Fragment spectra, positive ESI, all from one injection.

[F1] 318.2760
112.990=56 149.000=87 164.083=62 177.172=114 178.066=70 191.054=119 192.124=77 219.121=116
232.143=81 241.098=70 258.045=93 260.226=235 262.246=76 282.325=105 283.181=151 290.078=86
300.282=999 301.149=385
Composition C19H37NNaO+; not identified further. This ion alone may not settle the call. RT 1633 s.

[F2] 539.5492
104.107=122(C5H14NO+) 128.954=33 184.074=233 185.077=35 234.918=29 239.119=18 252.075=20 256.235=33
270.279=999(C17H36NO+) 282.781=17 323.912=24 323.951=18 420.855=93 436.858=19 444.534=21 451.375=36
479.868=126 486.050=20
Tentative composition C34H71N2O2+. RT 1587 s.

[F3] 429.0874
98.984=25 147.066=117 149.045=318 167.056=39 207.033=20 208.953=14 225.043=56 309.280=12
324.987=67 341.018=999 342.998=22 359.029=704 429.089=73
Reads as siloxane background ion. RT 1628 s.

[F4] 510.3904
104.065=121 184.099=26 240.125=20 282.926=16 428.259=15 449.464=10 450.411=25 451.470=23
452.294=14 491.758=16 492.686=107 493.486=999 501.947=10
Tentative composition C26H57NO6P+. A better scan would help confirm this. Much of the strong signal is not assigned to this ion. RT 1564 s.

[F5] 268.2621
95.085=36(C7H11+) 97.101=61(C7H13+) 100.075=27(C5H10NO+) 109.101=25(C8H13+) 111.117=37(C8H15+) 114.091=56(C6H12NO+) 121.101=34(C9H13+) 123.117=29(C9H15+)
128.107=35(C7H14NO+) 135.117=54(C10H15+) 142.123=31(C8H16NO+) 149.132=46 156.138=25(C9H18NO+) 163.148=31 177.164=25 233.227=194(C17H29+ loss of H2O + NH3)
251.237=182(C17H31O+ loss of NH3) 268.263=999(precursor)
Likely the lipid FA 17:1 amide (C17H33NO, [M+H]+). RT 1569 s.

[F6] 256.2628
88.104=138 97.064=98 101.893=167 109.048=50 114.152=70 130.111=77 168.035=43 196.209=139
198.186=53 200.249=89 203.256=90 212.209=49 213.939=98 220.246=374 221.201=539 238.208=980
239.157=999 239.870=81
Tentative composition C16H34NO+. A better scan would help confirm this. Much of the strong signal is not assigned to this ion. RT 1586 s.

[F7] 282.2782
95.085=80(C7H11+) 97.101=121(C7H13+) 100.076=54(C5H10NO+) 109.101=69(C8H13+) 111.080=52(C7H11O+) 111.117=92(C8H15+) 114.091=99(C6H12NO+) 121.101=69(C9H13+)
125.096=49(C8H13O+) 128.107=78(C7H14NO+) 135.117=110(C10H15+) 142.123=63(C8H16NO+) 149.133=100(C11H17+) 163.148=70 177.164=49 247.242=359(C18H31+ loss of H2O + NH3)
265.253=311(C18H33O+ loss of NH3) 282.279=999(precursor)
Tentatively the lipid FA 18:1 amide (C18H35NO, [M+H]+). RT 1600 s.

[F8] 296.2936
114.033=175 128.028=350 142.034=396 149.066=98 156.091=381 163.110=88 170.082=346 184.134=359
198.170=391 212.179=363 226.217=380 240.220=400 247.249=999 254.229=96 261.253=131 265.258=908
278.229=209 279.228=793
Tentative composition C19H38NO+. A better scan would help confirm this. Much of the strong signal is not assigned to this ion. RT 1553 s.

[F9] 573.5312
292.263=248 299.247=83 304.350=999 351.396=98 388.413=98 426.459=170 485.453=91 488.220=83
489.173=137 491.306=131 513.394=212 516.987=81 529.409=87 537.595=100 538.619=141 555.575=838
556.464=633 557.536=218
Composition C35H70N2NaO2+; not identified further. This ion alone may not settle the call. Much of the strong signal is not assigned to this ion. RT 1589 s.

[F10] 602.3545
166.023=206(C4H5N3NaO3+) 219.175=136(C15H23O+ (piece *Cc1cc(C(C)(C)C)c(O)c(C(C)(C)C)c1)) 241.157=22(C15H22NaO+) 320.226=6 384.190=196(C19H27N3NaO4+) 602.356=999(precursor)
Likely Cn1c(=O)n(Cc2cc(C(C)(C)C)c(O)c(C(C)(C)C)c2)c(=O)n(Cc2cc(C(C)(C)C)c(O)c(C(C)(C)C)c2)c1=O (C34H49N3O5, [M+Na]+). Likely class: Benzene and substituted derivatives. RT 1551 s.
Ranked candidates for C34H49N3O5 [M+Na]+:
  Cn1c(=O)n(Cc2cc(C(C)(C)C)c(O)c(C(C)(C)C)c2)c(=O)n(Cc2cc(C(C)(C)C)c(O)c(C(C)(C)C)c2)c1=O 0.77
  not listed 0.23

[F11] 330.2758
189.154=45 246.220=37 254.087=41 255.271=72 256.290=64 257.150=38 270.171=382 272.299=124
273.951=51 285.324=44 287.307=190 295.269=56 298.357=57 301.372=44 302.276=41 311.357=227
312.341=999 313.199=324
Composition C20H37NNaO+; not identified further. This ion alone may not settle the call. RT 1618 s.

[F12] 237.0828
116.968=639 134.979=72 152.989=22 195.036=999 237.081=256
Likely calcium adduct ion: CaC8H21O3S+. RT 1641 s.

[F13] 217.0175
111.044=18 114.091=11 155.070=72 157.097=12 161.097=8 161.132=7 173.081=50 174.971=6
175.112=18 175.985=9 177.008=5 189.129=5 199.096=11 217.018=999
Small ions: 111.044 C6H7O2+. No formula scored well. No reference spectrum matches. RT 1578 s.

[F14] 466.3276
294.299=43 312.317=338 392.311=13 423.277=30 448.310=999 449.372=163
Composition C23H49NO6P+; not identified further. A better scan would help confirm this. Much of the strong signal is not assigned to this ion. RT 1577 s.

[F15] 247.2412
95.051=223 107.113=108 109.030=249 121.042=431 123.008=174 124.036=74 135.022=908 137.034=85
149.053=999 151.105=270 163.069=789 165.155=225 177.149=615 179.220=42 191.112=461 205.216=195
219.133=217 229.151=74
Composition C18H31+; not identified further. A better scan would help confirm this. Much of the strong signal is not assigned to this ion. RT 1604 s.

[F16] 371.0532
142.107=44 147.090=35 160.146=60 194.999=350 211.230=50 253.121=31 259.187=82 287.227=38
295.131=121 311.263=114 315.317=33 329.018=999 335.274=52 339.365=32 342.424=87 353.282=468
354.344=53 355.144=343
Reads as metal adduct ion. A better scan would help confirm this. RT 1594 s.

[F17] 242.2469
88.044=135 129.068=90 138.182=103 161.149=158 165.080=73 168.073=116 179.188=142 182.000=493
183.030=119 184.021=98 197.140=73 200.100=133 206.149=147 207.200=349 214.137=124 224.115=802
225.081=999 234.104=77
Tentative composition C15H32NO+. A better scan would help confirm this. Much of the strong signal is not assigned to this ion. RT 1568 s.

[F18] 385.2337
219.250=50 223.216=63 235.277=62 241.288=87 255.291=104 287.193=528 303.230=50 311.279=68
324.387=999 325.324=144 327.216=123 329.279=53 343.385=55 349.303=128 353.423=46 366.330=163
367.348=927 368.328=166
Composition C22H34NaO4+; not identified further. A better scan would help confirm this. RT 1621 s.

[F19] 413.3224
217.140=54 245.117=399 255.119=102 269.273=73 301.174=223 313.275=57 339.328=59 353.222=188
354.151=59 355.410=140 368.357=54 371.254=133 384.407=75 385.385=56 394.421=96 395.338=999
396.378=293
Tentative composition C22H46NaO5+. This ion alone may not settle the call. RT 1599 s.

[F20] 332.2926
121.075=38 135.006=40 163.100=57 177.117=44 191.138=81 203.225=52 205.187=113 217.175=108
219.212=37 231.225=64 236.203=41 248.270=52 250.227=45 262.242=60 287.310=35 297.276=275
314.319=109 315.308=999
Tentative composition C22H38NO+. A better scan would help confirm this. Much of the strong signal is not assigned to this ion. RT 1557 s.

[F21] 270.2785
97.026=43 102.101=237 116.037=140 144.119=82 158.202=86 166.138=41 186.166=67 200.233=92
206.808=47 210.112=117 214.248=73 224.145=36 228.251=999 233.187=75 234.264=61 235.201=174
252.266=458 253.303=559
Tentative composition C17H36NO+. RT 1608 s.

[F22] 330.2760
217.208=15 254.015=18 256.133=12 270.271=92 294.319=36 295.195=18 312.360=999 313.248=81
Composition C20H37NNaO+; not identified further. This ion alone may not settle the call. RT 1556 s.

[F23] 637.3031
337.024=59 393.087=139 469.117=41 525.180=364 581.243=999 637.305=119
Precursor loses C4H8 to 581.243. Ranked ion formulas (unconfirmed): C29H49O15+ 0.54. The first would be C29H48O15 as [M+H]+. Assuming C29H49O15+: main product ions: 581.243 C25H41O15+, 525.180 C21H33O15+, 469.117 C17H25O15+, 393.087 C11H21O15+, 337.024 C7H13O15+. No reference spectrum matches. RT 1591 s.

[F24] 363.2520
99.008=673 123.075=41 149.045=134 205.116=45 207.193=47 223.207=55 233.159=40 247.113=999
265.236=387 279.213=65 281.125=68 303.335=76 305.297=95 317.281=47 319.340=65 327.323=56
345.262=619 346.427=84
Tentative composition C22H35O4+. RT 1583 s.

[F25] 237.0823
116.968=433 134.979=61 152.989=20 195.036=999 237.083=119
Likely calcium adduct ion: CaC8H21O3S+. RT 1577 s.

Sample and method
Organism: Homo sapiens
MS platform: LTQ Orbitrap Velos
Sample metadata: treatment: icMERS-CoV infection; time: 12 hours; method: lipidomics, positive mode; material: Calu-3 2B4 cells
Study: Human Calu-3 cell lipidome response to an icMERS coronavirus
